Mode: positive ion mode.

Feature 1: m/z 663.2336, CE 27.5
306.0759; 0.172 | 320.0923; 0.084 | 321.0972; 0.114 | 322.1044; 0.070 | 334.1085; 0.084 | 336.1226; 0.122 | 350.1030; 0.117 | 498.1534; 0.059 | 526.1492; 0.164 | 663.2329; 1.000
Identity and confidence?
No annotation.

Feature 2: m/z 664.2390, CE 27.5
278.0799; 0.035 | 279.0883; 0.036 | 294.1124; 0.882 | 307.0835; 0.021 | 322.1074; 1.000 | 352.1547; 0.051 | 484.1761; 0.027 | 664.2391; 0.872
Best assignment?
Candidate ion formulas, none certain: C35H38NO12+ 0.48.

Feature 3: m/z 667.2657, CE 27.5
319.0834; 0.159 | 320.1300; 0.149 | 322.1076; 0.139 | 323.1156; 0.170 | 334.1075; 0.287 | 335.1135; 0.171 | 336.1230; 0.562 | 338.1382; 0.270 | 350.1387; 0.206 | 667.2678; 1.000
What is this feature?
Candidate ion formulas, none certain: C38H39N2O9+ 0.11.

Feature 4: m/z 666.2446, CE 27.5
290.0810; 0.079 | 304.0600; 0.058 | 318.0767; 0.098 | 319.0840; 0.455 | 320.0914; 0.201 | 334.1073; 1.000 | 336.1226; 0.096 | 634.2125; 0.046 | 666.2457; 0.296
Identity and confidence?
Candidate ion formulas, none certain: C37H36N3O9+ 0.15.

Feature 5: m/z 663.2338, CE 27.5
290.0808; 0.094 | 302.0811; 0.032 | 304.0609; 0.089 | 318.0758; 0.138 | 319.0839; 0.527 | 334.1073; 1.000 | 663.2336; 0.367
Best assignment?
Candidate ion formulas, none certain: C38H35N2O9+ 0.22.

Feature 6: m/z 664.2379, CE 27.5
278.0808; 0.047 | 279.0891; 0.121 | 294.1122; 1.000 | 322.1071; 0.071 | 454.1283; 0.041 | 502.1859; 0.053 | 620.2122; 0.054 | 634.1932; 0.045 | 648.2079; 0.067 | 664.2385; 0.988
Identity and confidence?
Tentative composition C35H38NO12+.
Fragment ions: 278.0808: C17H12NO3+ | 279.0891: C17H13NO3+• | 294.1122: C18H16NO3+ | 322.1071: C19H16NO4+ | 454.1283: C27H20NO6+ | 502.1859: C29H28NO7+ | 620.2122: C33H34NO11+ loss of C2H4O | 634.1932: C33H32NO12+ loss of C2H6 | 648.2079: C34H34NO12+ loss of CH4 | 664.2385: C35H38NO12+ (precursor)

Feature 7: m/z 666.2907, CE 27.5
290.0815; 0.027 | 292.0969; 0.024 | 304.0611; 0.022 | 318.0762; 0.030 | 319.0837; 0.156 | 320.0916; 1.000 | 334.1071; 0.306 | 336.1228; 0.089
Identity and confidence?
Candidate ion formulas, none certain: C36H44NO11+ 0.47.

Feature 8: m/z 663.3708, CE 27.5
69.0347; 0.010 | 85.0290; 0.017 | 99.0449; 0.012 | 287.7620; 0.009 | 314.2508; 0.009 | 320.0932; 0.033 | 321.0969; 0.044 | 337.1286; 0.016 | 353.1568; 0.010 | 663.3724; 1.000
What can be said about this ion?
By mass alone: 85.0290 C4H5O2+.

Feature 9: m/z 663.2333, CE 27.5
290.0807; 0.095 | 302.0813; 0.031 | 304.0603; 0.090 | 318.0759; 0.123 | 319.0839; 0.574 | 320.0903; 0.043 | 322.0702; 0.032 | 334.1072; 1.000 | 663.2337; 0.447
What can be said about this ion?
Candidate ion formulas, none certain: C38H35N2O9+ 0.23.

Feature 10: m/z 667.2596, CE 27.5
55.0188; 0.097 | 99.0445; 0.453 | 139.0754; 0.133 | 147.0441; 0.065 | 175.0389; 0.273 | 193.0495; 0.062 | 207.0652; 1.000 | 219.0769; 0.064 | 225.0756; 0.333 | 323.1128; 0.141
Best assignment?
Tentative composition C32H43O15+.
Fragment ions: 55.0188: C3H3O+ | 99.0445: C5H7O2+ | 139.0754: C8H11O2+ | 147.0441: C9H7O2+ | 175.0389: C10H7O3+ | 193.0495: C10H9O4+ | 207.0652: C11H11O4+ | 225.0756: C11H13O5+ | 323.1128: C16H19O7+

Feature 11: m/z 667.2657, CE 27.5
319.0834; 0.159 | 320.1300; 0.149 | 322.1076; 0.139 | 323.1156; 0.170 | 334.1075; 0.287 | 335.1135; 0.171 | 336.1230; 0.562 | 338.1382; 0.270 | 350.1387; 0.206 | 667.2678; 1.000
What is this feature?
Candidate ion formulas, none certain: C38H39N2O9+ 0.11.

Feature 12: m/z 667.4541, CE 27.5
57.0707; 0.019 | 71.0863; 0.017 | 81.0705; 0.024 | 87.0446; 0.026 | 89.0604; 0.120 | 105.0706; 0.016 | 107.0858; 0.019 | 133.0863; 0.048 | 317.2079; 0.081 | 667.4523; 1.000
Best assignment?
By mass alone: 133.0863 C6H13O3+, 107.0858 C8H11+, 105.0706 C8H9+, 89.0604 C4H9O2+, 87.0446 C4H7O2+, 81.0705 C6H9+, 71.0863 C5H11+. Candidate ion formulas, none certain: C36H63N2O9+ 0.11.

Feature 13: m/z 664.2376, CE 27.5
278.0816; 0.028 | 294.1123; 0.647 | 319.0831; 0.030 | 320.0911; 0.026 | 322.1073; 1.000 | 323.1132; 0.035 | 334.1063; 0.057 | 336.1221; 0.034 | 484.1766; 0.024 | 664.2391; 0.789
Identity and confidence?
Candidate ion formulas, none certain: C35H38NO12+ 0.28.

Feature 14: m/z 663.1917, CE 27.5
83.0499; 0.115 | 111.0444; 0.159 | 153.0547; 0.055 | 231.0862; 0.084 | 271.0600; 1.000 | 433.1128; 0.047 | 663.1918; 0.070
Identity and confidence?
Tentatively CC(=O)OC1C(OCC2OC(Oc3cc(O)c4c(=O)cc(-c5ccc(O)cc5)oc4c3)C(O)C(O)C2O)OC(C)C(O)C1OC(C)=O or a related isomer (C31H34O16, [M+H]+). Likely class: Flavonoids.
Fragment ions: 83.0499: C5H7O+ | 111.0444: C6H7O2+ | 153.0547: C8H9O3+ | 231.0862: C10H15O6+ | 271.0600: C15H11O5+ | 433.1128: C21H21O10+ | 663.1918: C31H35O16+ (precursor)

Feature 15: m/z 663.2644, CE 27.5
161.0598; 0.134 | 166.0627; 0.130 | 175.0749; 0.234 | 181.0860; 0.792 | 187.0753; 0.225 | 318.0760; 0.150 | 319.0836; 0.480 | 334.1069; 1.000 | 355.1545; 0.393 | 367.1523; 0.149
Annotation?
Likely formula C33H42O14 ([M+H]+, ion C33H43O14+).
Fragment ions: 161.0598: C10H9O2+ | 166.0627: C9H10O3+• | 175.0749: C11H11O2+ | 181.0860: C10H13O3+ | 187.0753: C12H11O2+ | 355.1545: C21H23O5+
Structure candidates for C33H42O14 [M+H]+, most likely first: Woorenoside III, C=C(CCO)C(=O)OCC1OC(OCC=Cc2cc(OC)c3c(c2)C(CO)C(c2cc(OC)c(OC)c(OC)c2)O3)C(O)C(O)C1O (0.18) | not listed (0.82)

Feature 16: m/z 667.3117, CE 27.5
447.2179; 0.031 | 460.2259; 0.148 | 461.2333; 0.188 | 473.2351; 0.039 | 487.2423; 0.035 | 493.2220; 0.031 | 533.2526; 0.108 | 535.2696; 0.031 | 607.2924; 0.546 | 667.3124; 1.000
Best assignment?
Tentative composition C38H43N4O7+. Likely class: Tetrapyrroles and derivatives.
Fragment ions: 473.2351: C31H29N4O+ | 487.2423: C26H35N2O7+ | 533.2526: C32H37O7+ | 607.2924: C36H39N4O5+ loss of C2H4O2 | 667.3124: C38H43N4O7+ (precursor)

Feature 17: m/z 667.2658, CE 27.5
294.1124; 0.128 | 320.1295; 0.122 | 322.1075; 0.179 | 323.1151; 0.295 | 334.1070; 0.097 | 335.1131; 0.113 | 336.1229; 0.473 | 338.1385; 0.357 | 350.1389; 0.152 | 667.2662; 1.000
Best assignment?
Candidate ion formulas, none certain: C26H43N4O16+ 0.10.

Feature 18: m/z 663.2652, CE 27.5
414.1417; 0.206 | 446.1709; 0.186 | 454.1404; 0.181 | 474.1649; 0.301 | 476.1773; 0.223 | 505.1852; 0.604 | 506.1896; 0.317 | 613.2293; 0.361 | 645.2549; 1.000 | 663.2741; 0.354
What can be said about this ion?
Precursor loses H2O to 645.2549. Candidate ion formulas, none certain: C34H39N4O10+ 0.23.

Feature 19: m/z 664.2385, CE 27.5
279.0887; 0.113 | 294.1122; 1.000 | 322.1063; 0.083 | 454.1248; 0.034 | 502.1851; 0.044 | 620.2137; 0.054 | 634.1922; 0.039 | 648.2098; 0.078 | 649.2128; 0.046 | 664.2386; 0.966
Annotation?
Tentative composition C35H38NO12+.
Fragment ions: 279.0887: C17H13NO3+• | 294.1122: C18H16NO3+ | 322.1063: C19H16NO4+ | 502.1851: C29H28NO7+ | 620.2137: C33H34NO11+ loss of C2H4O | 648.2098: C34H34NO12+ loss of CH4 | 664.2386: C35H38NO12+ (precursor)

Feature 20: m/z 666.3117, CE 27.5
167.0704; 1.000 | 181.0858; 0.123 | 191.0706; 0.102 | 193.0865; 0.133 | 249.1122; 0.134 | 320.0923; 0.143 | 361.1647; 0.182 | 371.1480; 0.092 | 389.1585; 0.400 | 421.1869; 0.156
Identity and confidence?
Likely formula C33H44O13 ([M+NH4]+, ion C33H48NO13+).
Fragment ions: 167.0704: C9H11O3+ | 181.0858: C10H13O3+ | 191.0706: C11H11O3+ | 193.0865: C11H13O3+ | 249.1122: C14H17O4+ | 320.0923: C19H14NO4+ | 361.1647: C20H25O6+ | 371.1480: C21H23O6+ | 389.1585: C21H25O7+ | 421.1869: C22H29O8+

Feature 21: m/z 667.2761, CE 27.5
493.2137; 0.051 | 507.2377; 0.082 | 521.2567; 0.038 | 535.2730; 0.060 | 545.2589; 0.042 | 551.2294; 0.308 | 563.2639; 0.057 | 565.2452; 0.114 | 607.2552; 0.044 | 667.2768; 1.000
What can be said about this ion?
Tentative composition C37H39N4O8+.
Fragment ions: 493.2137: C31H29N2O4+ | 551.2294: C32H31N4O5+ | 565.2452: C33H33N4O5+ | 607.2552: C35H35N4O6+ loss of C2H4O2 | 667.2768: C37H39N4O8+ (precursor)

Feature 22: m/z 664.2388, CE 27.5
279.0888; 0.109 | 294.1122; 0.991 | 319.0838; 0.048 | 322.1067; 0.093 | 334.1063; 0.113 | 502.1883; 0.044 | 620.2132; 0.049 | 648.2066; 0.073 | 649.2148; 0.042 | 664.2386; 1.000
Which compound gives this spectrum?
Tentative composition C35H38NO12+.
Fragment ions: 279.0888: C17H13NO3+• | 294.1122: C18H16NO3+ | 322.1067: C19H16NO4+ | 334.1063: C20H16NO4+ | 502.1883: C29H28NO7+ | 620.2132: C33H34NO11+ loss of C2H4O | 648.2066: C34H34NO12+ loss of CH4 | 664.2386: C35H38NO12+ (precursor)

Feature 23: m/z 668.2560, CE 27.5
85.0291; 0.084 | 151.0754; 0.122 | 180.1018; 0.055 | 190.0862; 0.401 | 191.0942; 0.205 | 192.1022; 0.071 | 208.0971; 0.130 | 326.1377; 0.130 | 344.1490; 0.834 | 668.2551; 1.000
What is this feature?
Tentative composition C31H42NO15+.
Fragment ions: 85.0291: C4H5O2+ | 151.0754: C9H11O2+ | 180.1018: C10H14NO2+ | 190.0862: C11H12NO2+ | 191.0942: C11H13NO2+• | 192.1022: C11H14NO2+ | 208.0971: C11H14NO3+ | 326.1377: C19H20NO4+ | 344.1490: C19H22NO5+ | 668.2551: C31H42NO15+ (precursor)

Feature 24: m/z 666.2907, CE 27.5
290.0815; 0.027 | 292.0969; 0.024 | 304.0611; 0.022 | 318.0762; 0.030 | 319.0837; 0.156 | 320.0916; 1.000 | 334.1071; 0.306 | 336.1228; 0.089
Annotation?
Candidate ion formulas, none certain: C36H44NO11+ 0.47.

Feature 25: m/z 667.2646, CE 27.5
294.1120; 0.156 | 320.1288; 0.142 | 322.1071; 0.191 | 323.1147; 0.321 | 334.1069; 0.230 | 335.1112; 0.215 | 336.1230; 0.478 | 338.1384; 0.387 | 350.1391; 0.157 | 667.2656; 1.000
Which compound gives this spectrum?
Candidate ion formulas, none certain: C38H39N2O9+ 0.13.

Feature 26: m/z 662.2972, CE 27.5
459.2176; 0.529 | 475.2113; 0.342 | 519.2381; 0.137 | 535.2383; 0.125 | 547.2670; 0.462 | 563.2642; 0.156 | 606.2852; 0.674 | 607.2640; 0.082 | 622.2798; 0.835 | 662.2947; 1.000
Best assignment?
Precursor loses C8H13NO5 to 459.2176. Candidate ion formulas, none certain: C32H49NNaO10S+ 0.10.

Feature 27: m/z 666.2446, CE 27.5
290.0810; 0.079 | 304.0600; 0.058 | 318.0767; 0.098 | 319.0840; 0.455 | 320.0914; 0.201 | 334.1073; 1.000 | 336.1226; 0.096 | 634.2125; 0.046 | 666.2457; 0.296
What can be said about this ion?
Candidate ion formulas, none certain: C37H36N3O9+ 0.15.

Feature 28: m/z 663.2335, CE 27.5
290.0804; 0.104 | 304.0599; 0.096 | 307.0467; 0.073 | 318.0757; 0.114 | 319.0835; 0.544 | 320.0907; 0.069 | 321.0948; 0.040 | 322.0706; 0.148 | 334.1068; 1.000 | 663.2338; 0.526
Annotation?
Candidate ion formulas, none certain: C30H39N4O11S+ 0.09.

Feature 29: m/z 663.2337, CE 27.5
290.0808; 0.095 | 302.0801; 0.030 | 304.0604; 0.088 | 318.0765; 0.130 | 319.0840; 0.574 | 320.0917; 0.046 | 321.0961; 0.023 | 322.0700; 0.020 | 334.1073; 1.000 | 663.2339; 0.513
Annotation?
Candidate ion formulas, none certain: C38H35N2O9+ 0.25.

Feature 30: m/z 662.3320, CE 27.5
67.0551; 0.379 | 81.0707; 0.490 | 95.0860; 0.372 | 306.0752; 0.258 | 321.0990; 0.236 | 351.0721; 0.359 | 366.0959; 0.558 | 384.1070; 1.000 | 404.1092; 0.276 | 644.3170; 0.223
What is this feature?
By mass alone: 95.0860 C7H11+.

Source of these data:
Study organism: Coptis chinensis
MS platform: Q Exactive
Study: Reference metabolome of Coptis chinensis, several tissues, redundant spectra removed
